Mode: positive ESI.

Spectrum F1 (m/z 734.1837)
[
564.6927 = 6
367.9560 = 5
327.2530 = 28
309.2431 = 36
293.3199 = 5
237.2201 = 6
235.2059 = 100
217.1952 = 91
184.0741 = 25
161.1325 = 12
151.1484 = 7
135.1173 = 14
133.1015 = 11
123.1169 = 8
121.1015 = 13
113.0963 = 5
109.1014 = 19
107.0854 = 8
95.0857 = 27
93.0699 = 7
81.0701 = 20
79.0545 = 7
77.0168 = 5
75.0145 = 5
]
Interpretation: Fragments with one fitting formula: 161.1325 C12H17+, 151.1484 C11H19+, 135.1173 C10H15+, 133.1015 C10H13+, 123.1169 C9H15+, 121.1015 C9H13+, 113.0963 C7H13O+, 109.1014 C8H13+, 107.0854 C8H11+, 95.0857 C7H11+, 93.0699 C7H9+, 81.0701 C6H9+, 79.0545 C6H7+. RT = 13.0 min

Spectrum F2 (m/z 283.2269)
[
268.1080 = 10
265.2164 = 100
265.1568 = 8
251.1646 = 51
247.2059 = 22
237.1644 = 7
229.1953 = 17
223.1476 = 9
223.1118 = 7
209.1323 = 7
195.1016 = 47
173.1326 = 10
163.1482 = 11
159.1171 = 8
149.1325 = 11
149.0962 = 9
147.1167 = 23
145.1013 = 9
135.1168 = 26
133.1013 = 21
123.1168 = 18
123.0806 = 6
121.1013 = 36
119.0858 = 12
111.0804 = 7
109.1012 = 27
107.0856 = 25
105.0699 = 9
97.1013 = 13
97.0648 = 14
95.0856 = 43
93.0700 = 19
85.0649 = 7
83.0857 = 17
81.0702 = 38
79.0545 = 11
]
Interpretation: Best ion formula, uncertain: C17H31O3+. RT = 10.2 min.
Fragment ions: 265.2164 C17H29O2+ loss of H2O; 247.2059 C17H27O+ loss of 2 H2O; 229.1953 C17H25+ loss of 3 H2O; 163.1482 C12H19+; 149.1325 C11H17+; 149.0962 C10H13O+; 147.1167 C11H15+; 145.1013 C11H13+; 135.1168 C10H15+; 133.1013 C10H13+; 123.1168 C9H15+; 123.0806 C8H11O+; 121.1013 C9H13+; 119.0858 C9H11+; 111.0804 C7H11O+; 109.1012 C8H13+; 107.0856 C8H11+; 105.0699 C8H9+; 97.1013 C7H13+; 97.0648 C6H9O+; 95.0856 C7H11+; 93.0700 C7H9+; 85.0649 C5H9O+; 83.0857 C6H11+; 81.0702 C6H9+; 79.0545 C6H7+

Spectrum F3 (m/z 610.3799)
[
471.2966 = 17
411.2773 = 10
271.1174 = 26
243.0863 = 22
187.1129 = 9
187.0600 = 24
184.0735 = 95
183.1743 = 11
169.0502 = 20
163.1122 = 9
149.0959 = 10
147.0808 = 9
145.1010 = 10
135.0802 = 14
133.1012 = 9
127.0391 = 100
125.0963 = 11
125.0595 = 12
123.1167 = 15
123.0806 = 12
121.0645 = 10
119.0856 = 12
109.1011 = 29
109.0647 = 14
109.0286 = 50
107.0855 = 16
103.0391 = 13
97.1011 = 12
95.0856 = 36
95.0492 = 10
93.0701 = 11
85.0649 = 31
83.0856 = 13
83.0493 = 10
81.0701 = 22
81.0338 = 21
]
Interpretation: Fragments with one fitting formula: 163.1122 C11H15O+, 149.0959 C10H13O+, 145.1010 C11H13+, 135.0802 C9H11O+, 133.1012 C10H13+, 127.0391 C6H7O3+, 125.0963 C8H13O+, 125.0595 C7H9O2+, 123.1167 C9H15+, 123.0806 C8H11O+, 121.0645 C8H9O+, 119.0856 C9H11+, 109.1011 C8H13+, 109.0647 C7H9O+, 109.0286 C6H5O2+, 107.0855 C8H11+, 103.0391 C4H7O3+, 97.1011 C7H13+, 95.0856 C7H11+, 95.0492 C6H7O+, 93.0701 C7H9+, 85.0649 C5H9O+, 83.0856 C6H11+, 83.0493 C5H7O+, 81.0701 C6H9+, 81.0338 C5H5O+. RT = 10.4 min

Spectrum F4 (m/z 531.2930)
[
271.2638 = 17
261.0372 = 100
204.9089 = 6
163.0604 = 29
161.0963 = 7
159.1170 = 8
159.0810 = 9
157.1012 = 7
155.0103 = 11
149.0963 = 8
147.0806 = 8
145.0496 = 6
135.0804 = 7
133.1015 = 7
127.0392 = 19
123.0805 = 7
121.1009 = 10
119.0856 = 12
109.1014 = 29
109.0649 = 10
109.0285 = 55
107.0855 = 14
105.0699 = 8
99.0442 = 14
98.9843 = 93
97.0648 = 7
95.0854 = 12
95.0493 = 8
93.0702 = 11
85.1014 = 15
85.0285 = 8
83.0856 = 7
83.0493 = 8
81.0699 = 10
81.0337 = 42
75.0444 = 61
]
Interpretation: A weak lead: LPI O-14:0, C23H47O11P, [M+H]+. RT = 9.9 min.
Fragment ions: 271.2638 C17H35O2+; 261.0372 C6H14O9P+; 163.0604 C6H11O5+; 161.0963 C11H13O+; 159.1170 C12H15+; 159.0810 C11H11O+; 157.1012 C12H13+; 155.0103 C3H8O5P+; 149.0963 C10H13O+; 147.0806 C10H11O+; 145.0496 C6H9O4+; 135.0804 C9H11O+; 133.1015 C10H13+; 127.0392 C6H7O3+; 123.0805 C8H11O+; 121.1009 C9H13+; 119.0856 C9H11+; 109.1014 C8H13+; 109.0649 C7H9O+; 109.0285 C6H5O2+; 107.0855 C8H11+; 105.0699 C8H9+; 99.0442 C5H7O2+; 98.9843 H4O4P+; 97.0648 C6H9O+; 95.0854 C7H11+; 95.0493 C6H7O+; 93.0702 C7H9+; 85.1014 C6H13+; 85.0285 C4H5O2+; 83.0856 C6H11+; 83.0493 C5H7O+; 81.0699 C6H9+; 81.0337 C5H5O+; 75.0444 C3H7O2+

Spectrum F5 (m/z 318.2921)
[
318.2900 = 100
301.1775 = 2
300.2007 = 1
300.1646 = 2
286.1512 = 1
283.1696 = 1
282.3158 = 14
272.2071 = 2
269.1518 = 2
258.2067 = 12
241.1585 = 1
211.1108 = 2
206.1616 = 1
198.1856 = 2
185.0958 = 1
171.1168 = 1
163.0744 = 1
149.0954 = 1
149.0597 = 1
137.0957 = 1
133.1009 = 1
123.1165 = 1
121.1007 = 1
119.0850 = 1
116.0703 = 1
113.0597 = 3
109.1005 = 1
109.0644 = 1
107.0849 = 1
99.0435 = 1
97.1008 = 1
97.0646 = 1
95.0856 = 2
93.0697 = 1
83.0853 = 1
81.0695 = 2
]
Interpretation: Mass differences fit HCl to 282.3158. Fragments with one fitting formula: 116.0703 C5H10NO2+, 113.0597 C6H9O2+, 109.0644 C7H9O+, 97.0646 C6H9O+, 95.0856 C7H11+, 93.0697 C7H9+, 83.0853 C6H11+, 81.0695 C6H9+. RT = 10.1 min

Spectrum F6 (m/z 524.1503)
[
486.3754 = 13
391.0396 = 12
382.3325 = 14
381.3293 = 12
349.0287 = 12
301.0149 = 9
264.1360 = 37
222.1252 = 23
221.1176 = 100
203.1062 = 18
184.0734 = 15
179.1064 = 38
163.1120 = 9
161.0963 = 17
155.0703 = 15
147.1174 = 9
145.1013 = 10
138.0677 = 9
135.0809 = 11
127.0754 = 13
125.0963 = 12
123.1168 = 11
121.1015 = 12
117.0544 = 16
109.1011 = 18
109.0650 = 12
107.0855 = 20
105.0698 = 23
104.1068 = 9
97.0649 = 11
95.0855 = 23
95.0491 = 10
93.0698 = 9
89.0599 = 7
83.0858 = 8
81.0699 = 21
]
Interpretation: Fragments with one fitting formula: 163.1120 C11H15O+, 155.0703 C8H11O3+, 147.1174 C11H15+, 145.1013 C11H13+, 135.0809 C9H11O+, 127.0754 C7H11O2+, 125.0963 C8H13O+, 123.1168 C9H15+, 121.1015 C9H13+, 117.0544 C5H9O3+, 109.1011 C8H13+, 109.0650 C7H9O+, 107.0855 C8H11+, 105.0698 C8H9+, 104.1068 C5H14NO+, 97.0649 C6H9O+, 95.0855 C7H11+, 95.0491 C6H7O+, 93.0698 C7H9+, 89.0599 C4H9O2+, 83.0858 C6H11+, 81.0699 C6H9+. Candidate ion formulas, none certain: C31H23FNO6+ (88% of fragment height). RT = 10.7 min

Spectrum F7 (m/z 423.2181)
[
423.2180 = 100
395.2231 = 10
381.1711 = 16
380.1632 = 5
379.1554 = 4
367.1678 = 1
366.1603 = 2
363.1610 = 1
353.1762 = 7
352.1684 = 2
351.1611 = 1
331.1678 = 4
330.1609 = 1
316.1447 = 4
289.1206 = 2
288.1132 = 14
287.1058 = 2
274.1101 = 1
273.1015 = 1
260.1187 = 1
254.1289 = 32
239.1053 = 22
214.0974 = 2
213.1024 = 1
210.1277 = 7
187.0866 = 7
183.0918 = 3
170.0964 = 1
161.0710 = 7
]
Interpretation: C27H27N4O+; most likely C27H26N4O as [M+H]+. No structure assigned. RT = 10.6 min.
Fragment ions: 423.2180 C27H27N4O+ (precursor); 395.2231 C26H27N4+ loss of CO; 381.1711 C24H21N4O+ loss of C3H6; 380.1632 C24H20N4O+•; 379.1554 C24H19N4O+ loss of C3H8; 366.1603 C24H20N3O+ loss of C3H7N; 353.1762 C23H21N4+ loss of C4H6O; 351.1611 C23H19N4+ loss of C4H8O; 331.1678 C21H21N3O+•; 316.1447 C20H18N3O+; 288.1132 C18H14N3O+; 254.1289 C15H16N3O+; 239.1053 C14H13N3O+•; 214.0974 C12H12N3O+; 213.1024 C13H13N2O+; 210.1277 C15H16N+; 187.0866 C11H11N2O+; 183.0918 C12H11N2+; 161.0710 C9H9N2O+

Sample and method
Source given for the study: Ocean Environmental Samples
Instrument: Q Exactive
Method: Q Exactive LC-MS
Title: 220420 PlumesBlooms EnvMetabOrbi
Keywords: Ocean
MassIVE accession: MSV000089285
